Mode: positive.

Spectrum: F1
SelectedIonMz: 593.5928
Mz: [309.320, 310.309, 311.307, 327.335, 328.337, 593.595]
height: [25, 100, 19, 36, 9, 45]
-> Likely CCCCCCCCCCCCCCCCCC(=O)NCCNC(=O)CCCCCCCCCCCCCCCCC or a close isomer (C38H76N2O2, [M+H]+). Class: Fatty Acyls. Estimated probability 0.74. Observed at 579 s.
Structure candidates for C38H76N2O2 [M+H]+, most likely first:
  CCCCCCCCCCCCCCCCCC(=O)NCCNC(=O)CCCCCCCCCCCCCCCCC (74%)
  other (26%)
Fragment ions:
  593.595 C38H77N2O2+ precursor
  327.335 C20H43N2O+
  311.307 C19H39N2O+
  310.309 C20H40NO+

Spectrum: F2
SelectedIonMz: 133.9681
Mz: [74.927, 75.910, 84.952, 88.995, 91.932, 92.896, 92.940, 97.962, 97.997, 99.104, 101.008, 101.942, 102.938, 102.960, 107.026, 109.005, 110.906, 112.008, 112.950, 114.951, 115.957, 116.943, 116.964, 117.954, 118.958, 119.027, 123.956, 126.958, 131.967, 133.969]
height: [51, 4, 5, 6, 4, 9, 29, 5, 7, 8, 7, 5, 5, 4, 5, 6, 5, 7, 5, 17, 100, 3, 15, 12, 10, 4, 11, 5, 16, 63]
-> Reads as inorganic or metal-containing ion. Estimated probability 0.80. Observed at 602 s.

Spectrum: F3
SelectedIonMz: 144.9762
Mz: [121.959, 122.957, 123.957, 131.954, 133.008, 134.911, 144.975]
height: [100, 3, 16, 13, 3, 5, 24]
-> Reads as inorganic or metal-containing ion. Estimated probability 0.80. Observed at 576 s.

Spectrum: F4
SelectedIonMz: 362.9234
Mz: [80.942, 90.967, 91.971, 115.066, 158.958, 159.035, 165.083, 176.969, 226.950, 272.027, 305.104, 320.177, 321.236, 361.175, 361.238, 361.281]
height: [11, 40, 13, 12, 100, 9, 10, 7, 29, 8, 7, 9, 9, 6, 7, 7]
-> Reads as inorganic or metal-containing ion. This scan alone may not settle the call. Estimated probability 0.69. Observed at 596 s.

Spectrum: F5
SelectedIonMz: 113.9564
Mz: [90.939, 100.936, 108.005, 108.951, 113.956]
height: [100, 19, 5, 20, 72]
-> Reads as inorganic or metal-containing ion. Estimated probability 0.80. Observed at 605 s.

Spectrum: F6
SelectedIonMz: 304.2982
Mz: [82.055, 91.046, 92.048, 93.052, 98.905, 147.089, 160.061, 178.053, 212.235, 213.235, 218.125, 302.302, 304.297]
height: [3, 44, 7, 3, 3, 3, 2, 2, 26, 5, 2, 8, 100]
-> Ion formula C21H38N+; adduct and structure open. Observed at 599 s.

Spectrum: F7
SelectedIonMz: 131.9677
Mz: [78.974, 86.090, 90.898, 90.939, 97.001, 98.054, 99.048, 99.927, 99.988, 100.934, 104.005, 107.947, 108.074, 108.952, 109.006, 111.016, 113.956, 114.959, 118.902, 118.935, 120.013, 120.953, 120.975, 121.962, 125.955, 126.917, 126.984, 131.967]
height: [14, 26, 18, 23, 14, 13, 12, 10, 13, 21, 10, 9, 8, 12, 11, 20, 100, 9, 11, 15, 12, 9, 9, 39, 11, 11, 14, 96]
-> Reads as inorganic or metal-containing ion. This scan alone may not settle the call. Estimated probability 0.78. Observed at 607 s.

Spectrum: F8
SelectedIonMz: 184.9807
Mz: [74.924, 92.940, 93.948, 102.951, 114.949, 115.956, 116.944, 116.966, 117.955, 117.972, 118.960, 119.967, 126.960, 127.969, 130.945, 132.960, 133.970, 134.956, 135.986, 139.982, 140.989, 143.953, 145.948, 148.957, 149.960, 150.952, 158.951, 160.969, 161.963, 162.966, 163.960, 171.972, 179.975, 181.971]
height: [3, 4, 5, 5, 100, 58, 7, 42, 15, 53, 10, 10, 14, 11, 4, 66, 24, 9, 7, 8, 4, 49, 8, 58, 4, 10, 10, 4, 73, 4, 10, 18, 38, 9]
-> Reads as inorganic or metal-containing ion. Estimated probability 0.80. Observed at 601 s.

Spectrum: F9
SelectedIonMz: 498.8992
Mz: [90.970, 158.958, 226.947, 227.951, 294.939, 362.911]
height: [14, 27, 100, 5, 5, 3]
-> Reads as inorganic or metal-containing ion. Estimated probability 0.80. Observed at 600 s.

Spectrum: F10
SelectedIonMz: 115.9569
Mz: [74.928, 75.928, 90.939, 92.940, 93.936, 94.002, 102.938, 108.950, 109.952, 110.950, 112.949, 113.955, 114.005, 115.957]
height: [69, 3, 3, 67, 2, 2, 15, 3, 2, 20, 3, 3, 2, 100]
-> Reads as inorganic or metal-containing ion. Estimated probability 0.80. Observed at 603 s.

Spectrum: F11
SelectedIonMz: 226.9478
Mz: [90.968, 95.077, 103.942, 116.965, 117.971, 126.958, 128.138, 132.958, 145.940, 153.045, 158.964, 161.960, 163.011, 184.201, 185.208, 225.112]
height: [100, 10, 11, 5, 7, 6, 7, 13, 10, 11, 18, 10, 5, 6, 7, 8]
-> Reads as inorganic or metal-containing ion. This scan alone may not settle the call. Estimated probability 0.71. Observed at 595 s.

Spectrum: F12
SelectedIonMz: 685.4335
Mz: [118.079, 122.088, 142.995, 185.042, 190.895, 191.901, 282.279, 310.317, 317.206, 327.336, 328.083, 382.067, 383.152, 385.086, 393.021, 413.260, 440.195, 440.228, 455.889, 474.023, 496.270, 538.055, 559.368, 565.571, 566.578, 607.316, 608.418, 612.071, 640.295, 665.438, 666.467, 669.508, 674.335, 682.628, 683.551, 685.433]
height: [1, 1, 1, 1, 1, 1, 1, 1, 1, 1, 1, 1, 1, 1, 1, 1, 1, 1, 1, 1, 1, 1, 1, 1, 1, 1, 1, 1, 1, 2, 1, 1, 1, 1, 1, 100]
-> Ion formula C42H63NaO4P+; adduct and structure open. Another ion of the same compound would help confirm this. Observed at 572 s.

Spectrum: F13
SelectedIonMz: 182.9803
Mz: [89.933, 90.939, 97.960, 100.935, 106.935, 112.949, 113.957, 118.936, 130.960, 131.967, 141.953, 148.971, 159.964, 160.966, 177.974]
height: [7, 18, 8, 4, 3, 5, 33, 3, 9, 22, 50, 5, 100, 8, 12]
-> Reads as inorganic or metal-containing ion. Estimated probability 0.80. Observed at 606 s.

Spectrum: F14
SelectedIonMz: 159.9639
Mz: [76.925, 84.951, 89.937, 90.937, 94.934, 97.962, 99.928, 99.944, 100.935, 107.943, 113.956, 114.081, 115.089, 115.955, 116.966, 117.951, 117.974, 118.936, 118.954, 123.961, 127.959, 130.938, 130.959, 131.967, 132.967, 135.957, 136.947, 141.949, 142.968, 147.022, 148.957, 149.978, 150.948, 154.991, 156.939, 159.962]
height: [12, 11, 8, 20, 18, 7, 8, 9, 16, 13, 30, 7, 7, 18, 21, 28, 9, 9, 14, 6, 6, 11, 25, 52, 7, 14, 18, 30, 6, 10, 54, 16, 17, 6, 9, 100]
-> Reads as inorganic or metal-containing ion. This scan alone may not settle the call. Estimated probability 0.58. Observed at 603 s.

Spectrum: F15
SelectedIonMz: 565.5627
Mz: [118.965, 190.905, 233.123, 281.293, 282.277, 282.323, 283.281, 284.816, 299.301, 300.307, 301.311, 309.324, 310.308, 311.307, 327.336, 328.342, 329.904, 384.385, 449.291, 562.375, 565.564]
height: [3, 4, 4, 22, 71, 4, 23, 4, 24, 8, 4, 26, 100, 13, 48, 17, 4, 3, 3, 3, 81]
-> Likely N-[2-(hexadecanoylamino)ethyl]octadecanamide, CCCCCCCCCCCCCCCCCC(=O)NCCNC(=O)CCCCCCCCCCCCCCC or a close isomer (C36H72N2O2, [M+H]+). Estimated probability 0.71. Observed at 562 s.
Structure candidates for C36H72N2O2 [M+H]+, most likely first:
  N-[2-(hexadecanoylamino)ethyl]octadecanamide, CCCCCCCCCCCCCCCCCC(=O)NCCNC(=O)CCCCCCCCCCCCCCC (71%)
  other (29%)
Fragment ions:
  565.564 C36H73N2O2+ precursor
  327.336 C20H43N2O+
  311.307 C19H39N2O+
  310.308 C20H40NO+
  309.324 C20H41N2+
  282.277 C18H36NO+
  281.293 C18H37N2+

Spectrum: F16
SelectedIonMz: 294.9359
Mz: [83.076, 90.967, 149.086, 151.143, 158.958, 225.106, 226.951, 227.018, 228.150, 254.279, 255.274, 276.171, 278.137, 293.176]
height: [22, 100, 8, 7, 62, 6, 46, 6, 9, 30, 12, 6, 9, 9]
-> Reads as inorganic or metal-containing ion. Estimated probability 0.80. Observed at 599 s.

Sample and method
Organism listed for the study: Homo sapiens
Acquired on: maXis
Study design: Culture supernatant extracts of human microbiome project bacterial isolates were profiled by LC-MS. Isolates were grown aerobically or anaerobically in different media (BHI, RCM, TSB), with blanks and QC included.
Sample metadata: extract: SPE, 100% methanol elution; method: C18 reverse phase, positive ESI, maXis Impact HD; setting: aerobic; medium: tryptic soy broth; material: culture supernatant; strain: Escherichia coli MS 145-7
Study: HMP cultures full set
MassIVE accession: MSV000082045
